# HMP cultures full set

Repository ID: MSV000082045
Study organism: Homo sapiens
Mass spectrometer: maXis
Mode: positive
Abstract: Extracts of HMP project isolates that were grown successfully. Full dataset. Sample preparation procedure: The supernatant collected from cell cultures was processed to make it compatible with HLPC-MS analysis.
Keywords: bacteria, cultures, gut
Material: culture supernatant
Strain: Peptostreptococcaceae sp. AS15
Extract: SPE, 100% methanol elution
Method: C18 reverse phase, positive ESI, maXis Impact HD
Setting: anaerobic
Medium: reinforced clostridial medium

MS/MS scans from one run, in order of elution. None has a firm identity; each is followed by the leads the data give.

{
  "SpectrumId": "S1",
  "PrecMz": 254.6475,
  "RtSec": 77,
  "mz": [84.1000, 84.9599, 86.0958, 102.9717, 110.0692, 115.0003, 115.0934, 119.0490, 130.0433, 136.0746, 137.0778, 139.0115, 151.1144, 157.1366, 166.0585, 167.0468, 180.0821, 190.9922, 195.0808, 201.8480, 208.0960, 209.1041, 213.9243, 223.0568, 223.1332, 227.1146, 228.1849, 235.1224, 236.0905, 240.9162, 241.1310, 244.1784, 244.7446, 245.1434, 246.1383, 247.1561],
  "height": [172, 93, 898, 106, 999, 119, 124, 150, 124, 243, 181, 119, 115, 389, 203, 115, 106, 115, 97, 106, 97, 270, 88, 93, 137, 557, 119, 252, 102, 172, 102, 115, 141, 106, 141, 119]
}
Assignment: No confident formula. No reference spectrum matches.

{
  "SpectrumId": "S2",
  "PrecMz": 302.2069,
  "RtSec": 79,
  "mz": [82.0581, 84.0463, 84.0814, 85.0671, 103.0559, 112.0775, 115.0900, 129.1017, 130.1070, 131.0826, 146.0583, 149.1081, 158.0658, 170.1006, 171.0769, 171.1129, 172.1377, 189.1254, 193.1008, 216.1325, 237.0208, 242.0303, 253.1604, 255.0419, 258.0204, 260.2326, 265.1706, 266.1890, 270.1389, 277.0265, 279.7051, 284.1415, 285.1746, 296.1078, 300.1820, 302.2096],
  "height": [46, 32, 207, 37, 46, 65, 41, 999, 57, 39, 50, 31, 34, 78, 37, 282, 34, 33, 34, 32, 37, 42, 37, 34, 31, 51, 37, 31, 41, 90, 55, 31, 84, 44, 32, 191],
  "ann": ["", "", "C5H10N+", "", "", "", "", "C6H13N2O+", "", "", "", "", "", "", "", "C8H15N2O2+", "", "", "", "", "", "", "", "", "", "", "", "", "", "", "", "", "", "", "", "C14H28N3O4+ (precursor)"]
}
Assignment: C14H28N3O4+; most likely C14H27N3O4 as [M+H]+. No structure assigned. Estimated probability 0.84.

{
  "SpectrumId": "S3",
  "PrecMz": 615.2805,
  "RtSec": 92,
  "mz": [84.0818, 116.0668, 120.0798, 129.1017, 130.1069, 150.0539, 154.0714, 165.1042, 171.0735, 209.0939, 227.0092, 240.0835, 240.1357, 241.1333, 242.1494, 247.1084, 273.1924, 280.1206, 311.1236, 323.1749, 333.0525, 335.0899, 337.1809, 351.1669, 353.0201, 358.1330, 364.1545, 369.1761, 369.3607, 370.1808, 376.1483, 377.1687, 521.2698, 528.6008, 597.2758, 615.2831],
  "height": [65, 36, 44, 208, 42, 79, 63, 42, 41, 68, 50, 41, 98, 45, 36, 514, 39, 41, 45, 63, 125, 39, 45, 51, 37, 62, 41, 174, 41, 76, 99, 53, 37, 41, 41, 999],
  "ann": ["", "", "C8H10N+", "C6H13N2O+", "", "C8H8NO2+", "", "C6H17N2OS+", "", "", "", "", "", "", "C11H20N3O3+", "C13H15N2O3+", "C12H25N4O3+", "", "", "", "", "", "", "", "", "", "", "C16H25N4O6+", "", "", "", "", "", "", "", "C26H43N6O9S+ (precursor)"]
}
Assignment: C26H43N6O9S+; most likely C26H42N6O9S as [M+H]+. No structure assigned. Likely class: Polypeptides. A better scan would help confirm this. Estimated probability 0.87.

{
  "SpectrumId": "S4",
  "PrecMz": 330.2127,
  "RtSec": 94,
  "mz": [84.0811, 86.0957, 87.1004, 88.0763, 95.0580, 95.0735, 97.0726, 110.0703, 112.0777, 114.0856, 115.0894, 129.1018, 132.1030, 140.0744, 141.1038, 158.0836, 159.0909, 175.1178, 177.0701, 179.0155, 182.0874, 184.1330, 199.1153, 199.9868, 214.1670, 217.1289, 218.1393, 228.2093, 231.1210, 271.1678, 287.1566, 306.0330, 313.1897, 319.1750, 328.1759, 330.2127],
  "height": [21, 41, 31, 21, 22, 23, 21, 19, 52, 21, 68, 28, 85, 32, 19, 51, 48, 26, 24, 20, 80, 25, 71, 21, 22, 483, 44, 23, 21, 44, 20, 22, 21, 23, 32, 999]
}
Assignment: Fragments with one fitting formula: 86.0957 C5H12N+. No confident formula. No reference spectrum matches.

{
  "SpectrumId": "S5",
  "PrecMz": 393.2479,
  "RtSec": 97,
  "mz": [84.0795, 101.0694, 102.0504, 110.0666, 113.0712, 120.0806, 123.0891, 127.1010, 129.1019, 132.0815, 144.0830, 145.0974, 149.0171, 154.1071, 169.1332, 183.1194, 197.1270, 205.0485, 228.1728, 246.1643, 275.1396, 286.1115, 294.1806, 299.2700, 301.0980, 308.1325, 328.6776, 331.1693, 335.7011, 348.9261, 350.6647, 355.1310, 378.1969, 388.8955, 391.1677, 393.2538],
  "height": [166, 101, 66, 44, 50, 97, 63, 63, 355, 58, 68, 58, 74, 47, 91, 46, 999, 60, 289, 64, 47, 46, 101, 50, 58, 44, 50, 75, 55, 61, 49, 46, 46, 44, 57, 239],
  "ann": ["C5H10N+", "C4H9N2O+", "", "", "C5H9N2O+", "C8H10N+", "", "", "C6H13N2O+", "C9H10N+", "", "C6H13N2O2+", "", "", "C9H17N2O+", "", "C10H17N2O2+", "C11H9O4+", "C16H22N+", "", "C15H19N2O3+", "", "C15H24N3O3+", "", "", "", "", "", "", "", "", "", "", "", "", ""]
}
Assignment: Tentative composition C20H33N4O4+. A better scan would help confirm this. Estimated probability 0.77.

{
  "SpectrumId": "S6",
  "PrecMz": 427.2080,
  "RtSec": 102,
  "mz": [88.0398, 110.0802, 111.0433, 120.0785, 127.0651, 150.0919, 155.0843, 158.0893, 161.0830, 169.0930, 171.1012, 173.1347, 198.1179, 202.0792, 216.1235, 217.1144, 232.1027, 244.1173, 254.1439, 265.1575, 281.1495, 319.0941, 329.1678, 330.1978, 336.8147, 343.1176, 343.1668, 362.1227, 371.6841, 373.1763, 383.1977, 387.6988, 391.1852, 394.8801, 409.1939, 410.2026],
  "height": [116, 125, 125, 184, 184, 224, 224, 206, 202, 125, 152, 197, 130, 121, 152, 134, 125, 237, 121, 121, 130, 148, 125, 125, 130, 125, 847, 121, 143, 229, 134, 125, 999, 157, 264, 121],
  "ann": ["C3H6NO2+", "", "C6H7O2+", "", "", "C9H12NO+", "C12H11+", "", "C10H11NO+•", "", "C9H15O3+", "", "", "", "", "", "C7H14N5O4+", "C12H14N5O+", "", "", "C15H17N6+", "C18H13N3O3+•", "", "", "", "", "", "", "", "C21H21N6O+", "", "", "C21H23N6O2+", "", "C21H25N6O3+", "C21H26N6O3+•"]
}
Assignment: Tentative composition C21H27N6O4+. Estimated probability 0.59.

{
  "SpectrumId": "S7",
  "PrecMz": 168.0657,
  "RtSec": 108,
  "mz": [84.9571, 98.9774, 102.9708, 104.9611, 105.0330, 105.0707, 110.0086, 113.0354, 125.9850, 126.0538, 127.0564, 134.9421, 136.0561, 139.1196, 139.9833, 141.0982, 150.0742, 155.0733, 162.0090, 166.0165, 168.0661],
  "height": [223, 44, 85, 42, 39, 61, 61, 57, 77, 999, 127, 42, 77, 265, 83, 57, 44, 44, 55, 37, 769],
  "ann": ["", "", "", "", "", "", "", "", "", "C6H8NO2+", "", "", "", "", "", "", "", "", "", "", "C8H10NO3+ (precursor)"]
}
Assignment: C8H10NO3+; most likely C8H9NO3 as [M+H]+. No structure assigned. Estimated probability 0.84.
Chance of each structure for C8H9NO3 [M+H]+: 3-Hydroxyacetaminophen, CC(=O)Nc1ccc(O)c(O)c1, p=0.11; N-(2,5-Dihydroxyphenyl)acetamide, CC(=O)Nc1cc(O)ccc1O, p=0.07; something else, p=0.82

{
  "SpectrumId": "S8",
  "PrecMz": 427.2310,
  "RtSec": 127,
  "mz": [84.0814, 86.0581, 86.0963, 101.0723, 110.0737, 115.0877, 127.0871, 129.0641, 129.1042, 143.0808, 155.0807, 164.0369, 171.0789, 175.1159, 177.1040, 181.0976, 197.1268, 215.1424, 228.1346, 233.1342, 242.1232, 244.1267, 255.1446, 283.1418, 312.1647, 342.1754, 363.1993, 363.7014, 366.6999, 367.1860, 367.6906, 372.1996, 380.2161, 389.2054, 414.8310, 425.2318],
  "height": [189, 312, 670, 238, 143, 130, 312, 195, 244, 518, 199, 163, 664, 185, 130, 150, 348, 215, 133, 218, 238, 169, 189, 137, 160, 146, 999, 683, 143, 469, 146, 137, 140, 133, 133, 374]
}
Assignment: Fragments with one fitting formula: 143.0808 C6H11N2O2+, 127.0871 C6H11N2O+, 86.0963 C5H12N+, 84.0814 C5H10N+. No confident formula. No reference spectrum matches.

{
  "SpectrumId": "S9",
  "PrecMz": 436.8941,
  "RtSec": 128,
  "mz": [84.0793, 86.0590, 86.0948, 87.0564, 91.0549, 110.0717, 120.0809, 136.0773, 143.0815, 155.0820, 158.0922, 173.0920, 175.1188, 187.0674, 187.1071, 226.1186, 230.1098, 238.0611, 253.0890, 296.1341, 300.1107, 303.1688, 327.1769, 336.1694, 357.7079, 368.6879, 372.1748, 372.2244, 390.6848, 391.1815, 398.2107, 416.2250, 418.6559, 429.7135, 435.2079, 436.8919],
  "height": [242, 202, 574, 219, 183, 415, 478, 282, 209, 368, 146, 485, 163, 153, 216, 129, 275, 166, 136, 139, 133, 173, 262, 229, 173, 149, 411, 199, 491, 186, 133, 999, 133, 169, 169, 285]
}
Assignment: Fragments with one fitting formula: 120.0809 C8H10N+, 91.0549 C7H7+, 86.0590 C4H8NO+, 84.0793 C5H10N+. No confident formula. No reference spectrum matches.

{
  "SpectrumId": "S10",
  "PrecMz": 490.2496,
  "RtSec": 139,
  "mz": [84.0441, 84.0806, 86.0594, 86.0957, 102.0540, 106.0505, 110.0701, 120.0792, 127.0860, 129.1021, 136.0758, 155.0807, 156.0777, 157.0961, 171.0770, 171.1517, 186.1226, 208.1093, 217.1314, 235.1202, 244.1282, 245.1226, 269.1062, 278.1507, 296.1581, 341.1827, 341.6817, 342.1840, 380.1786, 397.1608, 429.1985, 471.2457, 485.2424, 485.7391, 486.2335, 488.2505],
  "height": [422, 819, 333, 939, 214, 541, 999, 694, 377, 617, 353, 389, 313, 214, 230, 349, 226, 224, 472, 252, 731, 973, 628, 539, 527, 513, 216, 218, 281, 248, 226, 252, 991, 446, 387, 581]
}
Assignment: Fragments with one fitting formula: 102.0540 C4H8NO2+, 86.0957 C5H12N+, 86.0594 C4H8NO+, 84.0806 C5H10N+, 84.0441 C4H6NO+. No confident formula. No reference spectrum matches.

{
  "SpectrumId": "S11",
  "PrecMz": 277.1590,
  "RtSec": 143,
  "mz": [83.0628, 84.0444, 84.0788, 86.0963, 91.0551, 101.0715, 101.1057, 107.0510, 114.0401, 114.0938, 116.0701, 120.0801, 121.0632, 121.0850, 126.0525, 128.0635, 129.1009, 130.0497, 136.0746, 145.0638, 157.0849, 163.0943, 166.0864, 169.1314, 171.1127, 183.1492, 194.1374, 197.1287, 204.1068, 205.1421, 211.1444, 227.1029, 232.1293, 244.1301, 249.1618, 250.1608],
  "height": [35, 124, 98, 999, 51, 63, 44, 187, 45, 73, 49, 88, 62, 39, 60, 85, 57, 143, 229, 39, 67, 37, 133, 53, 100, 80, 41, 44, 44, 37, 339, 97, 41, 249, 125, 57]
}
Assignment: Fragments with one fitting formula: 130.0497 C5H8NO3+, 101.0715 C4H9N2O+, 91.0551 C7H7+, 86.0963 C5H12N+, 84.0444 C4H6NO+. Ranked ion formulas (unconfirmed): C12H25N2O3S+, score 0.13. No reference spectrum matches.

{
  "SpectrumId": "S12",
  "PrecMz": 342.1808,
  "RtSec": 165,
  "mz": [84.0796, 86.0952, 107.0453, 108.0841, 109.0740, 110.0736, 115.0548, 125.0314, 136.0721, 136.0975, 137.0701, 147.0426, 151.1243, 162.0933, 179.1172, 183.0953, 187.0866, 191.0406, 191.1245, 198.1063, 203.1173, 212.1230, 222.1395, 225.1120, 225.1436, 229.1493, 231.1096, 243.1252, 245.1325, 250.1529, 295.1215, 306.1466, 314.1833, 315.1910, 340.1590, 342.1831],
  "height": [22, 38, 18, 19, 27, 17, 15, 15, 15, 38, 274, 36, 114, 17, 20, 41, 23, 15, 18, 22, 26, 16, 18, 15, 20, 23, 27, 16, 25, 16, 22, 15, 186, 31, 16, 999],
  "ann": ["C5H10N+", "C5H12N+", "C2H7N2O3+", "", "", "", "C9H7+", "", "C3H10N3O3+", "C5H14NO3+", "C7H9N2O+", "", "", "", "C10H15N2O+", "", "C11H11N2O+", "", "", "", "C12H15N2O+", "", "", "", "", "", "", "", "", "C13H20N3O2+", "", "", "C18H24N3O2+", "", "", "C19H24N3O3+ (precursor)"]
}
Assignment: C19H24N3O3+; most likely C19H23N3O3 as [M+H]+. No structure assigned. A better scan would help confirm this. Estimated probability 0.80.

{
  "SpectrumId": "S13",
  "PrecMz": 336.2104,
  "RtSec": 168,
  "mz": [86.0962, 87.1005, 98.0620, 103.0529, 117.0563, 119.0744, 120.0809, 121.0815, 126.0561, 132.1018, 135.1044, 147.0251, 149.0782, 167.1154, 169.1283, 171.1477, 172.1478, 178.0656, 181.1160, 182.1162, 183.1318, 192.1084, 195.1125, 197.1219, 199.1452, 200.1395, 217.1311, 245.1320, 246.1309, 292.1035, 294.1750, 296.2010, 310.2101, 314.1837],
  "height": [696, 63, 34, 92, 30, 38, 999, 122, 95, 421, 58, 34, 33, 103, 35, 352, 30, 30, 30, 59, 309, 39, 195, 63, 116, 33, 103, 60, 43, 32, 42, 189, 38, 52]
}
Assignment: Fragments with one fitting formula: 120.0809 C8H10N+, 86.0962 C5H12N+. No confident formula. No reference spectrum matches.

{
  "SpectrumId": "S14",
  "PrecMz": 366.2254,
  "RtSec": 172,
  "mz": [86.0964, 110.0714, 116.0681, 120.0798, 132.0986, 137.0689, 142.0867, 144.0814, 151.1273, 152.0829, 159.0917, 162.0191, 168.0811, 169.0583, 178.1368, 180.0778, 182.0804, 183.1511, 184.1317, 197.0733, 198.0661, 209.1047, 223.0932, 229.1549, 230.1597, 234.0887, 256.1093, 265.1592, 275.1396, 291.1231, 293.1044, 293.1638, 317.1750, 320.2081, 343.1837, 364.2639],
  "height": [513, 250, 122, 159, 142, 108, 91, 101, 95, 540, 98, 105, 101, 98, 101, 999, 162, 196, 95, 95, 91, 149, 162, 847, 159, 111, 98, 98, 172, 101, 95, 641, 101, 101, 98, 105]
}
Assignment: Fragments with one fitting formula: 144.0814 C10H10N+, 142.0867 C7H12NO2+, 86.0964 C5H12N+. No confident formula. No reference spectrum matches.

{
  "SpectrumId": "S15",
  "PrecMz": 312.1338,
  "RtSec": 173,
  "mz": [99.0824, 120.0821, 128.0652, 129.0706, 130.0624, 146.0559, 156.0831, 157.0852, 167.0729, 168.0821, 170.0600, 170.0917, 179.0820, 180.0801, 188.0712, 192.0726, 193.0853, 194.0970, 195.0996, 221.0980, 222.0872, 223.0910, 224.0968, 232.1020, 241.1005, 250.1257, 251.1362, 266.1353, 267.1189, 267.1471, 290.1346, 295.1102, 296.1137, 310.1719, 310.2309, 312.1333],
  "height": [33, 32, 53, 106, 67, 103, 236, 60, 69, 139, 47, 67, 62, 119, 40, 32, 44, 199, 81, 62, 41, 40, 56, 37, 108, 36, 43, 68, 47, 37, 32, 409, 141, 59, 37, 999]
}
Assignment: Tentative composition C17H18N3O3+. A better scan would help confirm this.

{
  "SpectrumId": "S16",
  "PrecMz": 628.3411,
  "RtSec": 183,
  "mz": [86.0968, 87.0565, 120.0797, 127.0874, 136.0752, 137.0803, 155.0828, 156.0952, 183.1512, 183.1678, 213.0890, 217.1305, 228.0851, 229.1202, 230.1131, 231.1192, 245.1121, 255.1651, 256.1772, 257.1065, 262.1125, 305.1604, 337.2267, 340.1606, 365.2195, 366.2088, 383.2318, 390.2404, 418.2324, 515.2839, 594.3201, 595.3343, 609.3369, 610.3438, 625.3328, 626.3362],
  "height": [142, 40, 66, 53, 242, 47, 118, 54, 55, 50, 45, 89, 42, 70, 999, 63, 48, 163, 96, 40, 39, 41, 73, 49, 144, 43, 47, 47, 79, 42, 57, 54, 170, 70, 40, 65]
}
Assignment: Fragments with one fitting formula: 127.0874 C6H11N2O+, 86.0968 C5H12N+. No confident formula. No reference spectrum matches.
